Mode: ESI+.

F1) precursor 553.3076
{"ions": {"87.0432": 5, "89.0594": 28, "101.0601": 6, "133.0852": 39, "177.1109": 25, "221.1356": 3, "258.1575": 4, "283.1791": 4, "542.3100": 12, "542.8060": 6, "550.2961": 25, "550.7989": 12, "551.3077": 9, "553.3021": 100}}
Small ions: 101.0601 C5H9O2+, 89.0594 C4H9O2+, 87.0432 C4H7O2+. Commonly read as 89.0594 (polyethylene glycol unit), though other structures fit. Retention time: 194 s.

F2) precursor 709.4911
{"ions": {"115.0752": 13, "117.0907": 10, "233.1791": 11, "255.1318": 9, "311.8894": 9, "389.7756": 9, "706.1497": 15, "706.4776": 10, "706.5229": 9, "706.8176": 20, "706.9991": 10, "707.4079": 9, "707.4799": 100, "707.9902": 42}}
Small ions: 117.0907 C6H13O2+, 115.0752 C6H11O2+. Retention time: 616 s.

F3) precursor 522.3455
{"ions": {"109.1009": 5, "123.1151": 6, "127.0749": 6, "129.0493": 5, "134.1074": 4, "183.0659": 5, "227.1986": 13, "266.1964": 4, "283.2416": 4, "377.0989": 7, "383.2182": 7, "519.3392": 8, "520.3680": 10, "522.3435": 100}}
Small ions: 109.1009 C8H13+. Retention time: 512 s.

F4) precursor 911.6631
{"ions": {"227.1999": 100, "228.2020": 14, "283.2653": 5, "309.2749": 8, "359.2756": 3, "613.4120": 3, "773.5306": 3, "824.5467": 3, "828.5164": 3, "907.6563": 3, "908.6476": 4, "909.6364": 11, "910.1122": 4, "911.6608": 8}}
Best ion formula, uncertain: C48H95O15+. This ion alone may not settle the call. (p = 0.65). Retention time: 516 s.
Peaks:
- m/z 911.6608 C48H95O15+ precursor
- m/z 227.1999 C14H27O2+

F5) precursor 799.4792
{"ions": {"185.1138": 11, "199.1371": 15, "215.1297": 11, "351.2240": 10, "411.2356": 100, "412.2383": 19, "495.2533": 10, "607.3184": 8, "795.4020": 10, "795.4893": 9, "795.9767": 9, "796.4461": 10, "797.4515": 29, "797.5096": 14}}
Best ion formula, uncertain: C40H72NaO14+. Retention time: 321 s.
Peaks:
- m/z 495.2533 C24H40NaO9+
- m/z 185.1138 C8H18NaO3+
